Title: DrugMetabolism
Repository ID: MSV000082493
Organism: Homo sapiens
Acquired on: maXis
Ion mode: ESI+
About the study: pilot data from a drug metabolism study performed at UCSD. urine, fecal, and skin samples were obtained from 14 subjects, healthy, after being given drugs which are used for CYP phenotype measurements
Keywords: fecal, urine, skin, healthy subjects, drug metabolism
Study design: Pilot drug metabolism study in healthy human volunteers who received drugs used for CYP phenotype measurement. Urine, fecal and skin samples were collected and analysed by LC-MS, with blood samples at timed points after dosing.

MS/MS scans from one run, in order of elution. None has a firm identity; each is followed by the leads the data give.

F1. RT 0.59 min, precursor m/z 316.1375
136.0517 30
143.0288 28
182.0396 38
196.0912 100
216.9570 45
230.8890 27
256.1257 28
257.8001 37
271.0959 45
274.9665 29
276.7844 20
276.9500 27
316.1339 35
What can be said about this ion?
Ion formula probably C12H23NNaO7+. This scan alone may not settle the call.

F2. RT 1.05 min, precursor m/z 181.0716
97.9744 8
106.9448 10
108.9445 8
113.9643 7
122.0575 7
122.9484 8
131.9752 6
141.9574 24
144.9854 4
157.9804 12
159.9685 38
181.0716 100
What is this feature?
Ion formula C7H9N4O2+; adduct and structure open. This scan alone may not settle the call.

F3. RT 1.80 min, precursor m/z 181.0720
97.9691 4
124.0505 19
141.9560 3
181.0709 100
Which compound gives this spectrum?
Likely Theophylline, Cn1c(=O)c2[nH]cnc2n(C)c1=O (C7H8N4O2, [M+H]+). Class: Imidazopyrimidines.
Peak assignments: 124.0505 C5H6N3O+ (loss of C2H3NO) | 181.0709 C7H9N4O2+ precursor
Chance of each structure for C7H8N4O2 [M+H]+: Theophylline, Cn1c(=O)c2[nH]cnc2n(C)c1=O: 0.77 | Paraxanthine, Cn1c(O)nc2ncn(C)c2c1=O: 0.11 | something else: 0.12

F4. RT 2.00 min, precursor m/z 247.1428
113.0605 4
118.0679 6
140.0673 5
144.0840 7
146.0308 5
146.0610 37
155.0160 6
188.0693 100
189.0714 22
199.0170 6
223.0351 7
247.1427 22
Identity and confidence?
Ion formula C14H19N2O2+; adduct and structure open. This scan alone may not settle the call.
Peak assignments: 113.0605 C6H9O2+ | 188.0693 C11H10NO2+ (loss of C3H9N) | 247.1427 C14H19N2O2+ precursor

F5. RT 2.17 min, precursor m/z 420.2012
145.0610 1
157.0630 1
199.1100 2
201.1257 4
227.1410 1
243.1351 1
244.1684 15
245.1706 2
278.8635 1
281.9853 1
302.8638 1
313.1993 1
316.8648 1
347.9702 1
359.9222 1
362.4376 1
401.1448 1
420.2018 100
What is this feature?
[M+H]+ of C22H29NO7; a weak lead is O=C(O)C1OC(Oc2ccc3c(c2)C24CCCCC2C(C3)NCC4)C(O)C(O)C1O or something close to it. This scan alone may not settle the call.
Peak assignments: 244.1684 C16H22NO+ | 420.2018 C22H30NO7+ precursor
Chance of each structure for C22H29NO7 [M+H]+: O=C(O)C1OC(Oc2ccc3c(c2)C24CCCCC2C(C3)NCC4)C(O)C(O)C1O: 0.51 | something else: 0.49

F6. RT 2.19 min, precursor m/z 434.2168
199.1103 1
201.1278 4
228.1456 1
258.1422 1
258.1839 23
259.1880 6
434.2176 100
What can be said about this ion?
Ion formula probably C23H32NO7+. This scan alone may not settle the call.
Peak assignments: 201.1278 C14H17O+ | 258.1839 C17H24NO+ | 434.2176 C23H32NO7+ precursor
Chance of each structure for C23H31NO7 [M+H]+: dextrorphan O-glucuronide, CN1CCC23CCCCC2C1Cc1ccc(OC2OC(C(=O)O)C(O)C(O)C2O)cc13: 0.24 | CN1CCC23CCC1CC2CCc1ccc(OC2OC(C(=O)O)C(O)C(O)C2O)cc13: 0.03 | something else: 0.73

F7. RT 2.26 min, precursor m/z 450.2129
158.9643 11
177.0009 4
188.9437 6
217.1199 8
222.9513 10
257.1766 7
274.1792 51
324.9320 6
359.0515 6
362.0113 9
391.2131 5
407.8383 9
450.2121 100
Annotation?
Ion formula probably C23H32NO8+. This scan alone may not settle the call.

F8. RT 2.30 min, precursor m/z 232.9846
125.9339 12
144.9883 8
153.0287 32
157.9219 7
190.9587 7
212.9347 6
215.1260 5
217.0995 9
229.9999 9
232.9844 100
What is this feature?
Mass differences fit SO3 to 153.0287. Low-mass fragments fit 153.0287 C6H5N2O3+.

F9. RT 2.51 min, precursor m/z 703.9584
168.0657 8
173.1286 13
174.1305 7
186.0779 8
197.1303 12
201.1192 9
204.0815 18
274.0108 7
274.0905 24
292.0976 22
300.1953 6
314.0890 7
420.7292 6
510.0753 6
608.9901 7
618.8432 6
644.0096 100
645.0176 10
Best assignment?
Low-mass fragments fit 168.0657 C8H10NO3+.

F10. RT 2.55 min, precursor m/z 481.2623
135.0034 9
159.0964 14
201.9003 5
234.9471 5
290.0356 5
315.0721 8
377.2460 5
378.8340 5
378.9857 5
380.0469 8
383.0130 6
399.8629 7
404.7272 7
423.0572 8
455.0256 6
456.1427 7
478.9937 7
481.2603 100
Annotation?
Ion formula probably C20H42NaO11+. Another ion of the same compound would help confirm this.

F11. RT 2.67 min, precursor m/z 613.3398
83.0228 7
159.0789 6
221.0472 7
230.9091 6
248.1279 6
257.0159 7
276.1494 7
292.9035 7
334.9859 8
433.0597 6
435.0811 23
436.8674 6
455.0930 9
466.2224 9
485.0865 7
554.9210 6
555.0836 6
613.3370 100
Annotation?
Ion formula probably C26H54NaO14+. Another ion of the same compound would help confirm this.

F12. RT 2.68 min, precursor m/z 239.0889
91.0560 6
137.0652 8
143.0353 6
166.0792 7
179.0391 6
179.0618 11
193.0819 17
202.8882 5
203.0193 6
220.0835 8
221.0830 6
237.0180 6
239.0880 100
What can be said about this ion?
Ion formula probably C10H16NaO5+. Another ion of the same compound would help confirm this.

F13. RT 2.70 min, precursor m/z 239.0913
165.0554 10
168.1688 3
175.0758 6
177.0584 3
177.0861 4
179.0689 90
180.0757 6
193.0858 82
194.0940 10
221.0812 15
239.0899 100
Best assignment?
C12H15O5+; most likely C12H14O5 as [M+H]+. No structure assigned. This scan alone may not settle the call.
Peak assignments: 175.0758 C11H11O2+ (loss of CH2O2 + H2O) | 193.0858 C11H13O3+ (loss of CH2O2) | 194.0940 C11H14O3+• | 221.0812 C12H13O4+ (loss of H2O) | 239.0899 C12H15O5+ precursor
Chance of each structure for C12H14O5 [M+H]+: 3-carboxy-4-methyl-5-propylene-2-furanpropanoic acid, CC=Cc1oc(CCC(=O)O)c(C(=O)O)c1C: 0.32 | 3,4-dimethyl-5-carboxyethyl-2-furanacrylic acid, Cc1c(C=CC(=O)O)oc(CCC(=O)O)c1C: 0.13 | CC1=CC(=O)C(CC(=O)O)(CC(=O)O)C(C)=C1: 0.03 | CC1=CC=C(C)C(CC(=O)O)(CC(=O)O)C1=O: 0.03 | something else: 0.49

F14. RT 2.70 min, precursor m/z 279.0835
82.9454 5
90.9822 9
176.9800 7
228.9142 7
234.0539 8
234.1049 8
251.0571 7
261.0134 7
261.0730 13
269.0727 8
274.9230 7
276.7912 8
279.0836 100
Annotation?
Ion formula probably C12H16NaO6+.

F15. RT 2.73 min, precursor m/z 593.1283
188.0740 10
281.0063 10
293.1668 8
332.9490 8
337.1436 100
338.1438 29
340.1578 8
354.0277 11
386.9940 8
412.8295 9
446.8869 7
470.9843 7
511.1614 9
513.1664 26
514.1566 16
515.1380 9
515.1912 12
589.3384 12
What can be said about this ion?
Ion formula probably C25H30NaO13S+. This scan alone may not settle the call.

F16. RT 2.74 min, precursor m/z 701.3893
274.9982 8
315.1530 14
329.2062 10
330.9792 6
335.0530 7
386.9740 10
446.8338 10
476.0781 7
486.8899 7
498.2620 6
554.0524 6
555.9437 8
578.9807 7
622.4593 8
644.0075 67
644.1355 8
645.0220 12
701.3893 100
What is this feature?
Ion formula probably C30H62NaO16+. Another ion of the same compound would help confirm this. Much of the strong signal is not assigned to this ion.

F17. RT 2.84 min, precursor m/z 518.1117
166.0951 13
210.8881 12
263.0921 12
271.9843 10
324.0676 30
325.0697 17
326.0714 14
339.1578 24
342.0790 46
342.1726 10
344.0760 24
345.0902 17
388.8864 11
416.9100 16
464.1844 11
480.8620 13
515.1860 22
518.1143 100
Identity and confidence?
C24H22ClFN3O7+; most likely C24H21ClFN3O7 as [M+H]+. No structure assigned.
Peak assignments: 339.1578 C19H21N3O3+• | 342.1726 C23H22N2O+• | 344.0760 C17H14NO7+ | 518.1143 C24H22ClFN3O7+ precursor
Chance of each structure for C24H21ClFN3O7 [M+H]+: 1-hydroxymidazolam beta-glucuronide, O=C(O)C1OC(OCc2ncc3n2-c2ccc(Cl)cc2C(c2ccccc2F)=NC3)C(O)C(O)C1O: 0.39 | 4-hydroxymidazolam beta-glucuronide, Cc1ncc2n1-c1ccc(Cl)cc1C(c1ccccc1F)=NC2OC1OC(C(=O)O)C(O)C(O)C1O: 0.21 | O=C(O)C1OC(OCc2cnc3n2-c2ccc(Cl)cc2C(c2ccccc2F)=NC3)C(O)C(O)C1O: 0.07 | something else: 0.33

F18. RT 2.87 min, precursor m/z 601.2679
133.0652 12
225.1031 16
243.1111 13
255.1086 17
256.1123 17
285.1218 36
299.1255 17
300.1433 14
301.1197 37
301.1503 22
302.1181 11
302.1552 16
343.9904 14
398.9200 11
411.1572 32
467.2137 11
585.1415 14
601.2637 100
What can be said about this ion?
C33H37N4O7+; most likely C33H36N4O7 as [M+H]+. No structure assigned. This scan alone may not settle the call.
Peak assignments: 133.0652 C9H9O+ | 225.1031 C14H13N2O+ | 243.1111 C14H15N2O2+ | 255.1086 C10H15N4O4+ | 285.1218 C16H17N2O3+ | 299.1255 C16H17N3O3+• | 300.1433 C14H22NO6+ | 301.1197 C19H15N3O+• | 301.1503 C12H21N4O5+ | 302.1181 C20H16NO2+ | 601.2637 C33H37N4O7+ precursor

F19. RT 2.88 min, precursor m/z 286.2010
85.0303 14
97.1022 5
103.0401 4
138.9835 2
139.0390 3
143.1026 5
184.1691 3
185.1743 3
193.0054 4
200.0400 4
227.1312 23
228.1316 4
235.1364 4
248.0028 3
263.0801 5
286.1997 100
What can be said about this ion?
Ion formula C15H28NO4+; adduct and structure open.

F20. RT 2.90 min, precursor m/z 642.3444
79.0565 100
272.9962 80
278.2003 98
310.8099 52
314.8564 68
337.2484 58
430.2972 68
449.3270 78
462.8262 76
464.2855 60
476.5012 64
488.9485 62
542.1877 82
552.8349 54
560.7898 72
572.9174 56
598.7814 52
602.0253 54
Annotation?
Ion formula probably C32H52NO12+. This scan alone may not settle the call. Much of the strong signal is not assigned to this ion.

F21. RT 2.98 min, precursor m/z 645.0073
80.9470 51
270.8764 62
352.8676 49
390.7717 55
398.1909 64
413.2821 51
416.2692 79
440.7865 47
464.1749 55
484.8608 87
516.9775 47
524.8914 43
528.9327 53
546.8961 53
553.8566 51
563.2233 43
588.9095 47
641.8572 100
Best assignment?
Likely inorganic or metal-containing ion.

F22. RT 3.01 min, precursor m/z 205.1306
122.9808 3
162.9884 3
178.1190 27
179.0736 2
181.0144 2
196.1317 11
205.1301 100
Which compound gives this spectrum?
Ion formula C10H18N2NaO+; adduct and structure open. This scan alone may not settle the call.

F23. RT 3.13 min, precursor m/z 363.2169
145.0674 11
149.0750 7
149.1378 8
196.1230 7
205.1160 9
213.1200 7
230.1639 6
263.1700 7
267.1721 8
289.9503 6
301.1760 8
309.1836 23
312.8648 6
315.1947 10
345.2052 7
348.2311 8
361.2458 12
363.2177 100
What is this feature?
Ion formula probably C21H31O5+.

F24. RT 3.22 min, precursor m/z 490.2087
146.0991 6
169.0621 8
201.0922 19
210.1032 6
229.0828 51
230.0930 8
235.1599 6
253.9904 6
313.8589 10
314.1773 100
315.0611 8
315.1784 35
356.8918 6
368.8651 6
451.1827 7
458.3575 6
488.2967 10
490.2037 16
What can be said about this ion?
Ion formula probably C25H32NO9+. This scan alone may not settle the call.

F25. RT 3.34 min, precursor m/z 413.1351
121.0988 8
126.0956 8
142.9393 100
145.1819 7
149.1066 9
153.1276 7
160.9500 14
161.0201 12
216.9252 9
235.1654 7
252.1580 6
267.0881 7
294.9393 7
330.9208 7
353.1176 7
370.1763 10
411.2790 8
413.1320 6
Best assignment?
Low-mass fragments fit 153.1276 C10H17O+, 149.1066 C9H13N2+.
